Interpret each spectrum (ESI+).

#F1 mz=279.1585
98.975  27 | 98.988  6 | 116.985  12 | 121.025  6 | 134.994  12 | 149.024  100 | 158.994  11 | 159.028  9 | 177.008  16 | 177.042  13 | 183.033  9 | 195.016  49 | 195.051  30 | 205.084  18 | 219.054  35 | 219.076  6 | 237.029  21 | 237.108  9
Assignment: C16H23O4+; most likely C16H22O4 as [M+H]+. No structure assigned. Much of the strong signal is not assigned to this ion. tR 208 s.

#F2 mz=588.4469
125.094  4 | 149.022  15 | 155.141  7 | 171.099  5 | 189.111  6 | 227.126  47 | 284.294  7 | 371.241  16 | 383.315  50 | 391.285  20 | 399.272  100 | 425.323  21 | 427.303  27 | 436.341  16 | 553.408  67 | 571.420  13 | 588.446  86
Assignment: Best ion formula, uncertain: C32H62NO8+. tR 208 s.
Peak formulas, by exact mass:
  149.022: C8H5O3+
  189.111: C9H17O4+
  227.126: C12H19O4+
  284.294: C18H38NO+
  371.241: C20H35O6+
  383.315: C23H43O4+
  399.272: C22H39O6+
  425.323: C25H45O5+
  427.303: C24H43O6+
  553.408: C32H57O7+
  571.420: C32H59O8+
  588.446: C32H62NO8+ precursor

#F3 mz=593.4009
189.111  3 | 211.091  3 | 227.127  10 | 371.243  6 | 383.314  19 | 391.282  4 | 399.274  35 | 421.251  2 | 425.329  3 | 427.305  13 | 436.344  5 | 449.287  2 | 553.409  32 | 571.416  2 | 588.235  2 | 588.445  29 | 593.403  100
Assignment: Best ion formula, uncertain: C32H58NaO8+. tR 209 s.
Peak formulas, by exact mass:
  189.111: C9H17O4+
  425.329: C25H45O5+
  449.287: C24H42NaO6+
  593.403: C32H58NaO8+ precursor

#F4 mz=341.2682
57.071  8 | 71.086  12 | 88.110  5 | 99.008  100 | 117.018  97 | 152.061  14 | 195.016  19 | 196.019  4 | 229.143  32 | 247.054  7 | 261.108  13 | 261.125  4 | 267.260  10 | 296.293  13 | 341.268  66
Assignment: [M+H]+ of C20H36O4, probably Bis(2-ethylhexyl), CCCCC(CC)COC(=O)C=CC(=O)OCC(CC)CCCC. Class: Fatty Acyls. Confidence 0.77. tR 211 s.
Peak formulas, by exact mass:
  57.071: C4H9+ (piece *CCCC)
  71.086: C5H11+
  99.008: C4H3O3+
  117.018: C4H5O4+
  229.143: C12H21O4+ (piece *OC(=O)C=CC(=O)OCC(CC)CCCC)
  341.268: C20H37O4+ precursor
Structure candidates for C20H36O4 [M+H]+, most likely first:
  Bis(2-ethylhexyl), CCCCC(CC)COC(=O)C=CC(=O)OCC(CC)CCCC: 77%
  something else: 23%

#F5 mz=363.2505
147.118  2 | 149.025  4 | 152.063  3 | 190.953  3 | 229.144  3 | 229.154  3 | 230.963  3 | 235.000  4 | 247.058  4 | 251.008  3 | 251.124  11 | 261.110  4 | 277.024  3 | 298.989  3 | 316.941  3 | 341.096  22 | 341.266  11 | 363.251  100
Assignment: The ion is C20H36NaO4+. This ion alone may not settle the call. tR 211 s.

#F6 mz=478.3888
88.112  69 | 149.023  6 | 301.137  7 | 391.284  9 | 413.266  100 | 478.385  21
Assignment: The ion is C29H52NO4+. A better scan would help confirm this. Much of the strong signal is not assigned to this ion. tR 213 s.

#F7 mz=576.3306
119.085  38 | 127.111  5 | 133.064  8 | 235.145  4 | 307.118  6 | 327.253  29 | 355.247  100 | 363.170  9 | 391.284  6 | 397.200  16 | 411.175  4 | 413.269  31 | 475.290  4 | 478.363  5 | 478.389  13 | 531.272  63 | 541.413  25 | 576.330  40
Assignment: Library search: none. Formula candidates: C28H51NO9P+ (79% of fragment height); C35H46NO6+ (78% of fragment height). Neutral losses: C2H7N to 531.272. tR 214 s.

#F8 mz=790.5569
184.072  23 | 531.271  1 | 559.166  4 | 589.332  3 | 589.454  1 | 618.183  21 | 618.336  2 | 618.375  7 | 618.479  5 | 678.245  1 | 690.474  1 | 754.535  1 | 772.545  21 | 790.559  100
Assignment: Best ion formula, uncertain: C42H81NO10P+. Class: Glycerophospholipids. A better scan would help confirm this. Confidence 0.86. tR 215 s.
Peak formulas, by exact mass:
  184.072: C5H15NO4P+
  618.375: C31H57NO9P+
  690.474: C36H69NO9P+
  754.535: C42H77NO8P+
  772.545: C42H79NO9P+
  790.559: C42H81NO10P+ precursor

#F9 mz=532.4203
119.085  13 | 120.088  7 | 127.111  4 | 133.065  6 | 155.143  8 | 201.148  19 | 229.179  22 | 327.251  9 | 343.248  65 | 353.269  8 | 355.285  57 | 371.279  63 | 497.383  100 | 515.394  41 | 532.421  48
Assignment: C29H58NO7+; most likely C29H54O7 as [M+NH4]+. No structure assigned. Class: Glycerolipids. Confidence 0.99. tR 216 s.
Peak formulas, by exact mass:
  119.085: C9H11+
  127.111: C8H15O+
  133.065: C9H9O+
  155.143: C10H19O+
  201.148: C11H21O3+
  229.179: C13H25O3+
  327.251: C19H35O4+
  343.248: C19H35O5+
  355.285: C21H39O4+
  371.279: C21H39O5+
  497.383: C29H53O6+
  515.394: C29H55O7+
  532.421: C29H58NO7+ precursor

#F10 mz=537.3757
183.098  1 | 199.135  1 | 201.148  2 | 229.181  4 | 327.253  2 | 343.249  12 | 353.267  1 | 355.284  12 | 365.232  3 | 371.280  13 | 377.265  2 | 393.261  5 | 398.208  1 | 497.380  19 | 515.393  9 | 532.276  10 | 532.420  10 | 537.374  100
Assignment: Best ion formula, uncertain: C29H54NaO7+. tR 216 s.
Peak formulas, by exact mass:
  183.098: C8H16NaO3+
  201.148: C11H21O3+
  229.181: C13H25O3+
  365.232: C19H34NaO5+
  377.265: C21H38NaO4+
  393.261: C21H38NaO5+
  537.374: C29H54NaO7+ precursor

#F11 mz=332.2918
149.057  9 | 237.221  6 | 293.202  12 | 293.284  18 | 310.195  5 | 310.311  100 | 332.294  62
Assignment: Best ion formula, uncertain: C20H39NNaO+. Much of the strong signal is not assigned to this ion. tR 218 s.

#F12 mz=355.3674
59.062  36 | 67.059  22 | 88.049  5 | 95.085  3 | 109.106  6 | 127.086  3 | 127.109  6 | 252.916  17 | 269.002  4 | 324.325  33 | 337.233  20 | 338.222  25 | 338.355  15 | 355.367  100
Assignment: Best ion formula, uncertain: C22H47N2O+. A better scan would help confirm this. tR 221 s.

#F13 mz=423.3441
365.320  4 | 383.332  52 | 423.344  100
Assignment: Best ion formula, uncertain: C24H48NaO4+. A better scan would help confirm this. tR 222 s.

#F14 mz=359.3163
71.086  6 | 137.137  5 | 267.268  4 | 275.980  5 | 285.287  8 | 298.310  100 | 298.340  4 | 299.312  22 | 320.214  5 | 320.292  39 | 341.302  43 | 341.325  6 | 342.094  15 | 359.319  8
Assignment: Best ion formula, uncertain: C21H43O4+. A better scan would help confirm this. tR 224 s.

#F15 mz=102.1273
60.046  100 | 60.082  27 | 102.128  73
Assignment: Best ion formula, uncertain: C6H16N+. Much of the strong signal is not assigned to this ion. tR 231 s.

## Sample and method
Organism: Mus musculus
Material: plasma
Time: 10 months
Treatment: maternal Western diet plus BPA
Title: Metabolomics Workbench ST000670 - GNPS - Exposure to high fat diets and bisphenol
